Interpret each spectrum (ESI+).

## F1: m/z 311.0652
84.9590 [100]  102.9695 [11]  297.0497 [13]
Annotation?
Reads as inorganic or metal-containing ion. (p = 0.80). Observed at 8.4 min.

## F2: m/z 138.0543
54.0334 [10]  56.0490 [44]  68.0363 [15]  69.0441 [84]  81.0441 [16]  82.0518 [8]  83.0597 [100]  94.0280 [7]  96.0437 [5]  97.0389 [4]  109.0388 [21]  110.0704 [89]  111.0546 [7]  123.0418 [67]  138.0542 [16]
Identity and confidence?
The ion is C7H8NO2+. Some main peaks are unassigned, so the spectrum may be mixed. Observed at 8.5 min.

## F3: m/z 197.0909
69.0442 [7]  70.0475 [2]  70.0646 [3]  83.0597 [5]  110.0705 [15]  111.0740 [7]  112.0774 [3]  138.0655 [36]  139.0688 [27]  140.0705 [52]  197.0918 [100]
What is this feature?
Low-mass fragments fit 138.0655 C6H8N3O+, 83.0597 C4H7N2+, 70.0646 C4H8N+, 69.0442 C3H5N2+. No confident formula. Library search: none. Observed at 8.4 min.

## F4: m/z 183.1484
55.0175 [10](C3H3O+ loss of C7H16N2)  55.0538 [30](C4H7+ loss of C6H12N2O)  56.9643 [40]  57.0330 [12](C3H5O+ loss of C7H14N2)  57.0694 [14](C4H9+ loss of C6H10N2O)  67.0537 [13](C5H7+ loss of C5H12N2O)  69.0329 [17](C4H5O+ loss of C6H14N2)  71.0486 [14](C4H7O+ loss of C6H12N2)  72.0801 [100](C4H10N+ loss of C6H9NO)  79.0536 [8](C6H7+ loss of C4H12N2O)  81.0692 [13](C6H9+ loss of C4H10N2O)  84.0800 [22](C5H10N+ loss of C5H9NO)  84.9591 [21]  86.9553 [12]  86.9634 [9]  93.0691 [9](C7H9+ loss of C3H10N2O)  95.0486 [11](C6H7O+ loss of C4H12N2)  95.0848 [21](C7H11+ loss of C3H8N2O)  104.9071 [8]  105.0327 [19]  105.0688 [9](C8H9+ loss of C2H10N2O)  107.0484 [11]  123.0795 [24](C8H11O+ loss of C2H8N2)  127.0063 [8]  132.9016 [25]  137.0587 [8]  141.1014 [7](C7H13N2O+ loss of C3H6)  154.9062 [35]  155.0845 [14]  165.0209 [8]  168.0255 [13]  168.0918 [10]  168.9243 [8]  169.0304 [21]  169.0500 [8]  183.1481 [32](C10H19N2O+ precursor)
Identity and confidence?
C10H19N2O+; most likely C10H18N2O as [M+H]+. No structure assigned. (p = 0.82). Observed at 8.5 min.
Possible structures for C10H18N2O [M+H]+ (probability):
2-butyl-4-propan-2-yl-1,4-dihydroimidazol-5-one, CCCCC1=NC(C(C)C)C(=O)N1, p=5%
2-(2-methylpropyl)-4-propan-2-yl-1,4-dihydroimidazol-5-one, CC(C)CC1=NC(C(C)C)C(=O)N1, p=5%
other, p=90%

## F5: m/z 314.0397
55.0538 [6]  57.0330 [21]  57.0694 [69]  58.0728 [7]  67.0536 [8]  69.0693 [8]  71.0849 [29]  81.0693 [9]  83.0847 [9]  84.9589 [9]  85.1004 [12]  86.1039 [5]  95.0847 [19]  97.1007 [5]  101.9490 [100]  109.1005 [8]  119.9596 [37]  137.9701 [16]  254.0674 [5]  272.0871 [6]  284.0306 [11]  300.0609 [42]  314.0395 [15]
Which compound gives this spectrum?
Low-mass fragments fit 109.1005 C8H13+, 95.0847 C7H11+, 85.1004 C6H13+, 83.0847 C6H11+, 81.0693 C6H9+, 71.0849 C5H11+, 69.0693 C5H9+, 67.0536 C5H7+, 57.0694 C4H9+, 57.0330 C3H5O+, 55.0538 C4H7+. No confident formula. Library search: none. Observed at 8.4 min.

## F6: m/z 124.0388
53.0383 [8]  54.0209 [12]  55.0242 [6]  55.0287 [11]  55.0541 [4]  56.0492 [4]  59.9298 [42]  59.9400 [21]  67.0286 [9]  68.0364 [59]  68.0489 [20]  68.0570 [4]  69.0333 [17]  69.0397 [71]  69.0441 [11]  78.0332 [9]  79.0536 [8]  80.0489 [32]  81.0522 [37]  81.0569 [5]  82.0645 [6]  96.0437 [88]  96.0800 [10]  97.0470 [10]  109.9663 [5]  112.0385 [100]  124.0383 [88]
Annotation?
Losses from the precursor: CO to 96.0437, CO2 to 80.0489. Low-mass fragments fit 96.0437 C5H6NO+, 80.0489 C5H6N+, 78.0332 C5H4N+, 69.0333 C4H5O+, 68.0489 C4H6N+, 67.0286 C3H3N2+, 55.0287 C2H3N2+, 53.0383 C4H5+. No confident formula. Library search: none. Observed at 8.4 min.

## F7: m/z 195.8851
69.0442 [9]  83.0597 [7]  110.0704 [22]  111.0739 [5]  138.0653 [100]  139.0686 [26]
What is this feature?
No confident formula. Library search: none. Observed at 8.4 min.

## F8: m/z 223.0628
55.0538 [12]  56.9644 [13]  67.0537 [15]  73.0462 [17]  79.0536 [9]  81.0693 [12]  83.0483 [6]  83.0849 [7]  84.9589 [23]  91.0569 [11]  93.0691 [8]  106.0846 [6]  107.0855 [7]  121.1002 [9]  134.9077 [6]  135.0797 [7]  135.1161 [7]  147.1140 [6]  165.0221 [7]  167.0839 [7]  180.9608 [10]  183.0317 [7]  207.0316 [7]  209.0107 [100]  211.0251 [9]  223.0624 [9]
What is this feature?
Low-mass fragments fit 135.0797 C9H11O+, 93.0691 C7H9+, 83.0849 C6H11+, 83.0483 C5H7O+, 81.0693 C6H9+, 79.0536 C6H7+, 67.0537 C5H7+, 55.0538 C4H7+. No confident formula. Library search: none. Observed at 8.4 min.

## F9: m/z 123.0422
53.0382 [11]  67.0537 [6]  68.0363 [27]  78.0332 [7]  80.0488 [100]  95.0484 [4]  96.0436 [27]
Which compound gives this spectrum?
Low-mass fragments fit 78.0332 C5H4N+, 67.0537 C5H7+, 53.0382 C4H5+. No confident formula. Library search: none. Observed at 8.4 min.

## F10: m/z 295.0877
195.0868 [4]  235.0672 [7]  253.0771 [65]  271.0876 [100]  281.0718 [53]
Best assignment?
Losses from the precursor: C2H2O to 253.0771. Tentative formulas, best first: C17H15N2OS+, score 0.10. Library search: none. Observed at 8.4 min.

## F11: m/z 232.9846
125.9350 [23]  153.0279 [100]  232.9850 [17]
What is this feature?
Losses from the precursor: SO3 to 153.0279. Low-mass fragments fit 153.0279 C6H5N2O3+. No confident formula. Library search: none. Observed at 8.5 min.

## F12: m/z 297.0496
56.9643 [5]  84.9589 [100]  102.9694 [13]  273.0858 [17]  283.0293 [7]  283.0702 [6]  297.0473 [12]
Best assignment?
Reads as inorganic or metal-containing ion. (p = 0.80). Observed at 8.4 min.

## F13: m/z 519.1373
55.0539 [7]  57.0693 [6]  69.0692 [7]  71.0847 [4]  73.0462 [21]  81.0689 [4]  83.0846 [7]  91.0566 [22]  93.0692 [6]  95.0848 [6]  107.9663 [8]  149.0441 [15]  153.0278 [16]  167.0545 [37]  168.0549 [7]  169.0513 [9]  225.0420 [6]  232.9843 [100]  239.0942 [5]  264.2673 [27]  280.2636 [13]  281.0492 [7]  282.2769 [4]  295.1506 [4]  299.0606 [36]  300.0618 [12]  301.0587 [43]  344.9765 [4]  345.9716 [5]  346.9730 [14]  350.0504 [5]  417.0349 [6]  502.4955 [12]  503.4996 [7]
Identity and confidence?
Reads as siloxane background ion. (p = 0.95). Observed at 8.4 min.

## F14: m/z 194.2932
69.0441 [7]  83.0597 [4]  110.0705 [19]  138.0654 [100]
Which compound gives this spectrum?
No confident formula. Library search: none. Observed at 8.4 min.

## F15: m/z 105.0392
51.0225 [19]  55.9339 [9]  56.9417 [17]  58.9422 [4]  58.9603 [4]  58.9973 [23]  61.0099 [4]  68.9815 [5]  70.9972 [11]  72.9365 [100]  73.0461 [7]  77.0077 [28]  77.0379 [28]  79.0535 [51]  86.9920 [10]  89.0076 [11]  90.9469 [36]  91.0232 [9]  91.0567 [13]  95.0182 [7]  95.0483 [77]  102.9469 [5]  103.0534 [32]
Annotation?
Losses from the precursor: C2H4 to 77.0077, C2H6O to 58.9973. No confident formula. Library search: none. Observed at 8.4 min.

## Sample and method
Organism: Homo sapiens
Instrument: Orbitrap Fusion Lumos
Preparation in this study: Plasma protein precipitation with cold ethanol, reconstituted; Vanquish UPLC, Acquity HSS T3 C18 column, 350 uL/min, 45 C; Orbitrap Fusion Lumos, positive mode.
This injection: material: plasma (NIST RM 8231 suite); extract: cold ethanol protein precipitation; method: C18 HSS T3, positive mode; group: suite 2 material A
Dataset: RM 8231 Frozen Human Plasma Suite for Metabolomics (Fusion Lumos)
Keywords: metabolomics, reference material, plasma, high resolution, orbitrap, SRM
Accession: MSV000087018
